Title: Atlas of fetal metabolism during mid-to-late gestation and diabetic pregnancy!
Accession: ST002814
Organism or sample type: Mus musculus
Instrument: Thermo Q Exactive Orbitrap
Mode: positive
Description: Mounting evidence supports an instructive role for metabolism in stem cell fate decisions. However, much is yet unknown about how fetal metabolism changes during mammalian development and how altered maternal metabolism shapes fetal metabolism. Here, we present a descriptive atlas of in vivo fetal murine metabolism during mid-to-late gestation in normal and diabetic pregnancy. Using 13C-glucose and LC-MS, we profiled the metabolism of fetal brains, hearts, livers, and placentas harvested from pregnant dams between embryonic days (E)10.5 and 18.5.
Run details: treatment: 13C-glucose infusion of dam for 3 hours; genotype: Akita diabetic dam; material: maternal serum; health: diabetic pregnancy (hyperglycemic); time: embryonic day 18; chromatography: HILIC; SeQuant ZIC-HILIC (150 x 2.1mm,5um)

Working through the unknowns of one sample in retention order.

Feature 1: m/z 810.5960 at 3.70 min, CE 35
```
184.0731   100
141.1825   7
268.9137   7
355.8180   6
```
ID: C46H85NO8P+; most likely C46H84NO8P as [M+H]+. No structure assigned. Likely class: Glycerophospholipids.
Peaks:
  184.0731 = C5H15NO4P+

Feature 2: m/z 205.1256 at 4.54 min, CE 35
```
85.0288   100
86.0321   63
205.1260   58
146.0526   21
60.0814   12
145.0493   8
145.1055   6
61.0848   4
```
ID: Ion formula C9H18NO4+; adduct and structure open. The selected precursor is its M+1 isotope peak.

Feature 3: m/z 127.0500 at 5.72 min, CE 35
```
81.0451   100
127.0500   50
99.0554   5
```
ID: C5H7N2O2+; most likely C5H6N2O2 as [M+H]+. No structure assigned.
Peaks:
  127.0500 = C5H7N2O2+ precursor
  99.0554 = C4H7N2O+
  81.0451 = C4H5N2+
Ranked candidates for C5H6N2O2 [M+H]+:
  4-imidazoleacetic acid, O=C(O)Cc1cnc[nH]1 (0.11)
  1-Imidazoleacetic acid, O=C(O)Cn1ccnc1 (0.11)
  not listed (0.78)

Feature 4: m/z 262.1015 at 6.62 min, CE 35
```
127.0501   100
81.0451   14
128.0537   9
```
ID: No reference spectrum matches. Formula: undetermined. Low-mass fragments fit 127.0501 C5H7N2O2+, 81.0451 C4H5N2+.

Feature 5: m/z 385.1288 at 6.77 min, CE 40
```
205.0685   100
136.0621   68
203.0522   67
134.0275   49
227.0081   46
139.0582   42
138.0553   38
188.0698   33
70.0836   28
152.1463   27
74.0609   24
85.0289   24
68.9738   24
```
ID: Tentatively S-adenosylhomocysteine, Nc1ncnc2c1ncn2C1OC(CSCCC(N)C(=O)O)C(O)C1O (C14H20N6O5S, [M+H]+). The spectrum may be mixed.
Peaks:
  188.0698 = C11H10NO2+
  139.0582 = C8H11S+
  138.0553 = C7H8NO2+
  136.0621 = C5H6N5+
  134.0275 = C4H8NO2S+
  85.0289 = C4H5O2+
  74.0609 = C3H8NO+
Ranked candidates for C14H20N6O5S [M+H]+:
  S-adenosylhomocysteine, Nc1ncnc2c1ncn2C1OC(CSCCC(N)C(=O)O)C(O)C1O (0.64)
  not listed (0.36)

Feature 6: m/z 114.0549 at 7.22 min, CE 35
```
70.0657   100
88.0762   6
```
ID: Ion formula C5H8NO2+; adduct and structure open. The spectrum may be mixed.
Peaks:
  70.0657 = C4H8N+
Ranked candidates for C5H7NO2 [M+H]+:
  3,4-Dihydro-2H-pyrrole-5-carboxylic acid, O=C(O)C1=NCCC1 (0.11)
  not listed (0.89)

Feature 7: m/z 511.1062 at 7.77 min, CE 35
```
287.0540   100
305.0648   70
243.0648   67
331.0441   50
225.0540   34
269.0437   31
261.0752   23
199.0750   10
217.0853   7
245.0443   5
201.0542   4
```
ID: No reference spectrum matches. Formula candidates: C22H23O14+, score 0.60. If right, neutral C22H22O14, [M+H]+. Assuming C22H23O14+: peaks explained: 331.0441 C16H11O8+, 305.0648 C15H13O7+, 287.0540 C15H11O6+, 269.0437 C15H9O5+, 261.0752 C14H13O5+, 245.0443 C13H9O5+, 243.0648 C14H11O4+, 225.0540 C14H9O3+, 217.0853 C13H13O3+, 201.0542 C12H9O3+, 199.0750 C13H11O2+. Neutral losses: C6H12O6 to 331.0441.

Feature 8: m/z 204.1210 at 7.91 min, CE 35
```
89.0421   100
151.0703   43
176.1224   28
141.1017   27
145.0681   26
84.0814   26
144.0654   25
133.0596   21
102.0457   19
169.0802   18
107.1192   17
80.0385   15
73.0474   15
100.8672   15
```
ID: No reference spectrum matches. Formula: undetermined. Low-mass fragments fit 144.0654 C6H10NO3+.

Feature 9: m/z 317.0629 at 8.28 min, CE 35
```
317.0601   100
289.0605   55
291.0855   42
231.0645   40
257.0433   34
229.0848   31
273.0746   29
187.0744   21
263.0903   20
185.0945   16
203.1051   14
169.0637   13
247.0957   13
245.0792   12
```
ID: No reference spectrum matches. Formula: undetermined. Neutral losses: CO2 to 273.0746, C2H4O2 to 257.0433, C3H2O3 to 231.0645.

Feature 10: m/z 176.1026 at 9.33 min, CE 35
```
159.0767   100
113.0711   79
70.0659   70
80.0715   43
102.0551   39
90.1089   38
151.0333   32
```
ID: Likely Citrulline, NC(=O)NCCCC(N)C(=O)O (C6H13N3O3, [M+H]+). Likely class: Carboxylic acids and derivatives.
Peaks:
  159.0767 = C6H11N2O3+
  113.0711 = C5H9N2O+
  102.0551 = C4H8NO2+
  70.0659 = C4H8N+
Ranked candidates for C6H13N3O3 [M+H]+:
  Citrulline, NC(=O)NCCCC(N)C(=O)O (0.76)
  not listed (0.24)

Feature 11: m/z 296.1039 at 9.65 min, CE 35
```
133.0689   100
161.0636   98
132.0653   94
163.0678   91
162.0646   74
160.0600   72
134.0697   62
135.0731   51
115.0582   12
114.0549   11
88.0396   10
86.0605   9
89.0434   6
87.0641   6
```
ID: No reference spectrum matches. Formula: undetermined. Low-mass fragments fit 132.0653 C5H10NO3+, 114.0549 C5H8NO2+, 88.0396 C3H6NO2+, 86.0605 C4H8NO+.

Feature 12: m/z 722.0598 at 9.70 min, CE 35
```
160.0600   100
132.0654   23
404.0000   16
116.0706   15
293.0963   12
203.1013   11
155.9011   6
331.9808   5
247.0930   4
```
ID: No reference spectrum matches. Formula: undetermined. Low-mass fragments fit 132.0654 C5H10NO3+, 116.0706 C5H10NO2+.

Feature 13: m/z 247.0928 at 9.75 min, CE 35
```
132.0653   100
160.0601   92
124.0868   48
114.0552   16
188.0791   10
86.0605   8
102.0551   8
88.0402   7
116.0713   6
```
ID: C9H15N2O6+; most likely C9H14N2O6 as [M+H]+. No structure assigned. Likely class: Carboxylic acids and derivatives.
Peaks:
  160.0601 = C6H10NO4+
  132.0653 = C5H10NO3+
  116.0713 = C5H10NO2+
  114.0552 = C5H8NO2+
  102.0551 = C4H8NO2+
  88.0402 = C3H6NO2+
  86.0605 = C4H8NO+
Ranked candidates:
  O=C(O)CN(CO)CCN(CC(=O)O)CC(=O)O as [M+H-H2O]+ (0.17)
  O=C(O)CN(CCN1COC(=O)C1)CC(=O)O as [M+H]+ (in silico) (0.11)
  C=[N+](CCN(CC(=O)O)CC(=O)O)CC(=O)O as [M]+ (0.04)
  not listed (0.68)

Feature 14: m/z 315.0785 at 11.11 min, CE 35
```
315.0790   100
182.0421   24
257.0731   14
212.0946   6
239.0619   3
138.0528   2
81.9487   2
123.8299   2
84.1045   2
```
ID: Tentatively EDTA, O=C(O)CN(CCN(CC(=O)O)CC(=O)O)CC(=O)O (C10H16N2O8, [M+Na]+). Likely class: Carboxylic acids and derivatives.
Peaks:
  315.0790 = C10H16N2NaO8+ precursor
  257.0731 = C8H14N2NaO6+
  182.0421 = C6H9NNaO4+
  138.0528 = C5H9NNaO2+
Ranked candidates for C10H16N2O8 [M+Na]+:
  EDTA, O=C(O)CN(CCN(CC(=O)O)CC(=O)O)CC(=O)O (0.53)
  C=C(OO)N(CCN(CC(=O)O)CC(=O)O)C(=C)OO (0.04)
  not listed (0.43)

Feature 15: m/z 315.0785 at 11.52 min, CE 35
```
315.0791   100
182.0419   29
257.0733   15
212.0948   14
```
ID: Tentatively EDTA, O=C(O)CN(CCN(CC(=O)O)CC(=O)O)CC(=O)O (C10H16N2O8, [M+Na]+).
Peaks:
  315.0791 = C10H16N2NaO8+ precursor
  257.0733 = C8H14N2NaO6+
  182.0419 = C6H9NNaO4+
Ranked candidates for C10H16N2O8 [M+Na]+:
  EDTA, O=C(O)CN(CCN(CC(=O)O)CC(=O)O)CC(=O)O (0.53)
  C=C(OO)N(CCN(CC(=O)O)CC(=O)O)C(=C)OO (0.04)
  not listed (0.43)

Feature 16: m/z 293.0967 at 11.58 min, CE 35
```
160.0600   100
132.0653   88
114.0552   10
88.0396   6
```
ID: [M+H]+ of C10H16N2O8; probably EDTA, O=C(O)CN(CCN(CC(=O)O)CC(=O)O)CC(=O)O or a near isomer. Likely class: Carboxylic acids and derivatives.
Peaks:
  160.0600 = C6H10NO4+
  132.0653 = C5H10NO3+
  114.0552 = C5H8NO2+
  88.0396 = C3H6NO2+
Ranked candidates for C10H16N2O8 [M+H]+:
  EDTA, O=C(O)CN(CCN(CC(=O)O)CC(=O)O)CC(=O)O (0.47)
  not listed (0.53)

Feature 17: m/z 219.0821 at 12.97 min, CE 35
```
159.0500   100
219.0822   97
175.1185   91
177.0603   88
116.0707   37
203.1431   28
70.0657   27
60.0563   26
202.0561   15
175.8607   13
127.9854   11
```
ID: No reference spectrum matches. Formula: undetermined. Neutral losses: NH3 to 202.0561. Low-mass fragments fit 70.0657 C4H8N+. Often a marker: 70.0657 (proline immonium); isomers are possible.

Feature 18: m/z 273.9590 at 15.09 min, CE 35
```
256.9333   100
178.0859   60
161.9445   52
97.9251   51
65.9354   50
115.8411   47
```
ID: Likely inorganic or metal-containing ion.

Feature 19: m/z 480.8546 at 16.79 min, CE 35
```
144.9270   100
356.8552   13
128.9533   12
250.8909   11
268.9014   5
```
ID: Likely inorganic or metal-containing ion.

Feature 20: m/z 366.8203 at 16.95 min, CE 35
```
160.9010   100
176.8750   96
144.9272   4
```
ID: Likely inorganic or metal-containing ion.

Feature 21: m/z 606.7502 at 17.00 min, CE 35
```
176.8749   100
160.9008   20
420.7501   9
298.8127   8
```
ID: Likely inorganic or metal-containing ion.

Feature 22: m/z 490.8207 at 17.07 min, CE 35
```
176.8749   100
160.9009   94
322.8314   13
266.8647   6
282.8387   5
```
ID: Likely inorganic or metal-containing ion.

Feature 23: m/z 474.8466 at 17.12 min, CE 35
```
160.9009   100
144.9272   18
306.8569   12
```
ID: Likely inorganic or metal-containing ion.

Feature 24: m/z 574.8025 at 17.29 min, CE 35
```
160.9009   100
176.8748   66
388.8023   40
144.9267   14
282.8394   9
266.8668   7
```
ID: Likely inorganic or metal-containing ion.

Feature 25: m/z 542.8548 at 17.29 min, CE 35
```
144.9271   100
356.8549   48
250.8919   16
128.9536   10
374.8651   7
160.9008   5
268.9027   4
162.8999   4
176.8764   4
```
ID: Likely inorganic or metal-containing ion.

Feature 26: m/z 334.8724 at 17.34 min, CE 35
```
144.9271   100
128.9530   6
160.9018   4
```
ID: Likely inorganic or metal-containing ion.

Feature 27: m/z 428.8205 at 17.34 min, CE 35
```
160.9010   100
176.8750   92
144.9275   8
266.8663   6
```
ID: Likely inorganic or metal-containing ion.

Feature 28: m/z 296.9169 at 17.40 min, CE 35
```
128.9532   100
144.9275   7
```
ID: Likely inorganic or metal-containing ion.

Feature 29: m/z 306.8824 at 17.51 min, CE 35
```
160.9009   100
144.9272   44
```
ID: Likely inorganic or metal-containing ion.
